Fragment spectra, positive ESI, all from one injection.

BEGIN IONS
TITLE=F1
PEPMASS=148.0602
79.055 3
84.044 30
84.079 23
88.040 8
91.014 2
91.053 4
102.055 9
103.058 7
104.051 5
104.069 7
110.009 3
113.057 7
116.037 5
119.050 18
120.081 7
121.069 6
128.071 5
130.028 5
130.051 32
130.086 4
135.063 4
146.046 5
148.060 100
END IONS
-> Ion C5H10NO4+, likely [M+H]+ of C5H9NO4; structure open. Retention time: 28 s.

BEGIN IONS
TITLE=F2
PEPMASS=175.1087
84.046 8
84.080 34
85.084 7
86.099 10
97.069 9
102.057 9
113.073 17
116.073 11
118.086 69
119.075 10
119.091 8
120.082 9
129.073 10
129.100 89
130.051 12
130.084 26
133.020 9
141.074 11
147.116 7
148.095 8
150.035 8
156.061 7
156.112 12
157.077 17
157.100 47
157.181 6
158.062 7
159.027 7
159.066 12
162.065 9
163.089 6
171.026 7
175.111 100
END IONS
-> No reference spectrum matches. No formula scored well. Mass differences fit C2H7N to 130.051. Low-mass fragments fit 118.086 C5H12NO2+, 84.080 C5H10N+. Retention time: 28 s.

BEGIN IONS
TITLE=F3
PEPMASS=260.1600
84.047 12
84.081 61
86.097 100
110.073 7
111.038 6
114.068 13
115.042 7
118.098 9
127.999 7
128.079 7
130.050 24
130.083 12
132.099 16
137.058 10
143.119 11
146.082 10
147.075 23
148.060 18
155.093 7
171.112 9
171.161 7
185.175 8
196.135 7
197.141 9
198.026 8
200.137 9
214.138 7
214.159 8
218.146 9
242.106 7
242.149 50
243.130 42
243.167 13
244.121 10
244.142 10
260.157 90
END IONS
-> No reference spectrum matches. No formula scored well. Mass differences fit H2O to 242.149. Low-mass fragments fit 130.050 C5H8NO3+, 118.098 C4H12N3O+, 86.097 C5H12N+, 84.081 C5H10N+. Retention time: 29 s.

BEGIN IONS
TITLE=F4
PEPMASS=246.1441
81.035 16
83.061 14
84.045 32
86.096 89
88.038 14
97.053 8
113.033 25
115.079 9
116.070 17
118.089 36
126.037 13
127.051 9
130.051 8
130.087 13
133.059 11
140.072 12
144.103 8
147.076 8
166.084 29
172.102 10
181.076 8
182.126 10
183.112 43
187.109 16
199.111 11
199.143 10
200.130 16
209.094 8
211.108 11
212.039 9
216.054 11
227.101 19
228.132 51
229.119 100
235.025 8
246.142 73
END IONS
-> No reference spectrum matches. No formula scored well. Mass differences fit H2O + NH3 to 211.108. Low-mass fragments fit 86.096 C5H12N+, 84.045 C4H6NO+. Retention time: 26 s.

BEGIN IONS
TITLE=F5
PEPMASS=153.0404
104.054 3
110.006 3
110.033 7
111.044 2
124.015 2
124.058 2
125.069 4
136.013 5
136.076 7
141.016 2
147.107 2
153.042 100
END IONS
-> Best ion formula, uncertain: C5H5N4O2+. Retention time: 29 s.

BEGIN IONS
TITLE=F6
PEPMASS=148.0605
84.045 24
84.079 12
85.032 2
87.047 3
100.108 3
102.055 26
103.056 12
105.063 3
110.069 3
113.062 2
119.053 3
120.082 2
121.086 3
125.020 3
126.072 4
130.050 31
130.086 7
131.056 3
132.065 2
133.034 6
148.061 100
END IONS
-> Likely glutamic acid, NC(CCC(=O)O)C(=O)O (C5H9NO4, [M+H]+). A better scan would help confirm this. Retention time: 26 s.
Possible structures for C5H9NO4 [M+H]+ (probability): 87% glutamic acid, NC(CCC(=O)O)C(=O)O | 13% something else
Assigned peaks: 84.045 C4H6NO+ (loss of CH2O2 + H2O) | 102.055 C4H8NO2+ (loss of CH2O2) | 130.050 C5H8NO3+ (loss of H2O) | 148.061 precursor

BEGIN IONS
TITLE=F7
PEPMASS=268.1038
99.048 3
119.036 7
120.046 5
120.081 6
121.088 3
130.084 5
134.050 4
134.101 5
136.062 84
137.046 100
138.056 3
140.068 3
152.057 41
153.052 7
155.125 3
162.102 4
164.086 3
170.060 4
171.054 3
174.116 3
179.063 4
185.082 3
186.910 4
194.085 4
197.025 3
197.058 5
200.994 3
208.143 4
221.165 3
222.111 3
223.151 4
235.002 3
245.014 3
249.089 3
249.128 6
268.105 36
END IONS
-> Likely Adenosine, Nc1ncnc2c1ncn2C1OC(CO)C(O)C1O (C10H13N5O4, [M+H]+). Retention time: 30 s.
Possible structures for C10H13N5O4 [M+H]+ (probability): 82% Adenosine, Nc1ncnc2c1ncn2C1OC(CO)C(O)C1O | 18% something else
Assigned peaks: 119.036 C5H3N4+ | 120.081 C8H10N+ | 136.062 C5H6N5+ protonated adenine | 137.046 C5H5N4O+ | 152.057 C5H6N5O+ | 268.105 precursor

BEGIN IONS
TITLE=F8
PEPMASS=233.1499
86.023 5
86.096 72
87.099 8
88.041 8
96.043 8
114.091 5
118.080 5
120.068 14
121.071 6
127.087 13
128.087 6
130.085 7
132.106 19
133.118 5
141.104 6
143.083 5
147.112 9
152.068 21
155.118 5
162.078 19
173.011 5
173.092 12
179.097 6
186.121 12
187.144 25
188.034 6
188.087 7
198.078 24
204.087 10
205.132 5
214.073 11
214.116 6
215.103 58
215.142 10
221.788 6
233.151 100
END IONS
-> Ion formula C10H21N2O4+; adduct and structure open. Retention time: 25 s.

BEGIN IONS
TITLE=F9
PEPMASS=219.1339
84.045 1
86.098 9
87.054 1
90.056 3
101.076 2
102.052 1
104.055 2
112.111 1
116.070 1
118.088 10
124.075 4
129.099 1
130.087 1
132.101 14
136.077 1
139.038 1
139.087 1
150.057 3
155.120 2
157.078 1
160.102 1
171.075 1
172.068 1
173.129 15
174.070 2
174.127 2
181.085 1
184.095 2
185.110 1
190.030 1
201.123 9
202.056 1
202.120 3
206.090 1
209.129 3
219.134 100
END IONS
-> Ion C9H19N2O4+, likely [M+H]+ of C9H18N2O4; structure open. Retention time: 29 s.

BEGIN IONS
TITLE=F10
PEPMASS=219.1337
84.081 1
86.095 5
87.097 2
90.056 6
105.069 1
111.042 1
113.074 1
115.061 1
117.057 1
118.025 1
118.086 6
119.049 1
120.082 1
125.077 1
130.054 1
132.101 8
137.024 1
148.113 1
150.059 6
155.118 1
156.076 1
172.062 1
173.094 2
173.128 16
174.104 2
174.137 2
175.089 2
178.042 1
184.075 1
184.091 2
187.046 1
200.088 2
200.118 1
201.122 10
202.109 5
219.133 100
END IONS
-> Ion C9H19N2O4+, likely [M+H]+ of C9H18N2O4; structure open. Retention time: 30 s.

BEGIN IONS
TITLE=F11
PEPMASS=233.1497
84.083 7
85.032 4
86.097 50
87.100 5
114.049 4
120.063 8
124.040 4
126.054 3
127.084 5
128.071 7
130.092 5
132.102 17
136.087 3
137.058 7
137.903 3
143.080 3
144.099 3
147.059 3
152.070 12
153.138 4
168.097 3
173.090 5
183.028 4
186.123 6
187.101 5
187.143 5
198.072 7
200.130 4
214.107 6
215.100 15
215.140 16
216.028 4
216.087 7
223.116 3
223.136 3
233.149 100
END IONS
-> Ion formula C10H21N2O4+; adduct and structure open. Retention time: 26 s.

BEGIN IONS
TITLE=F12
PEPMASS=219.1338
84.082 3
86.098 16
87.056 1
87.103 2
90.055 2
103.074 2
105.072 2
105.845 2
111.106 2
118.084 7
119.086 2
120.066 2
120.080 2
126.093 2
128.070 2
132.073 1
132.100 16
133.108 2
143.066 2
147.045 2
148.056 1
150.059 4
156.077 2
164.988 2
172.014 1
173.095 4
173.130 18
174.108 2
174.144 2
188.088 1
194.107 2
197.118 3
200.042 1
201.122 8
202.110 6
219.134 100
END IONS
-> Ion C9H19N2O4+, likely [M+H]+ of C9H18N2O4; structure open. Retention time: 27 s.

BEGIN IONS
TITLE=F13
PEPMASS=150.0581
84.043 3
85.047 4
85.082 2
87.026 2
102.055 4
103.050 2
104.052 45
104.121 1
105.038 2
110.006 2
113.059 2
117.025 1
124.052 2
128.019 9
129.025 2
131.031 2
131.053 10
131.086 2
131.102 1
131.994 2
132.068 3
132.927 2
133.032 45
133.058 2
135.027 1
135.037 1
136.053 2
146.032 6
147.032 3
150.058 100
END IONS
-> Likely Methionine, CSCCC(N)C(=O)O (C5H11NO2S, [M+H]+). A better scan would help confirm this. Retention time: 25 s.
Possible structures for C5H11NO2S [M+H]+ (probability): 85% Methionine, CSCCC(N)C(=O)O | 15% something else
Assigned peaks: 87.026 C4H7S+ (loss of CH5NO2) | 102.055 C4H8NO2+ (loss of CH4S) | 104.052 C4H10NS+ (loss of CH2O2) | 133.032 C5H9O2S+ (loss of NH3) | 150.058 precursor

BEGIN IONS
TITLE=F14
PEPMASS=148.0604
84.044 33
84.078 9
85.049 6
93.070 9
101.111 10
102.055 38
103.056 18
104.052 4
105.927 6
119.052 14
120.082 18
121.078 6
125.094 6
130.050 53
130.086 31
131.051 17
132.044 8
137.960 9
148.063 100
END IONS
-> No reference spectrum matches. No formula scored well. Mass differences fit H2O to 130.050, CH2O2 to 102.055, CH2O2 + H2O to 84.044. Low-mass fragments fit 130.050 C5H8NO3+, 102.055 C4H8NO2+. Retention time: 27 s.

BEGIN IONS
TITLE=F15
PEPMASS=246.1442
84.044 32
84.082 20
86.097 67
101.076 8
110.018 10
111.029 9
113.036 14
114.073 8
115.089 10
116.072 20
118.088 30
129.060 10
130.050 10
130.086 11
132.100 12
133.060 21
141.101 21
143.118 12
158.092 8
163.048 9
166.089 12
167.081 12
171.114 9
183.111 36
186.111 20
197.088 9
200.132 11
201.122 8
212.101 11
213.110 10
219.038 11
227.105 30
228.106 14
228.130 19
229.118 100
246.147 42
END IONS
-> Best ion formula, uncertain: C10H20N3O4+. Retention time: 25 s.

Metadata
Organism: Mus musculus
MS platform: maXis
Study design: Metabolomics of a mouse model of autism induced by maternal immune stimulation (poly I:C) in pregnant mice, with offspring or dams carrying or not Streptococcus colonization. Many tissues and biofluids (feces, brain, liver, placenta, intestine, serum, urine) were sampled.
Sample metadata: material: cecum; treatment: poly I:C, no Streptococcus
Study: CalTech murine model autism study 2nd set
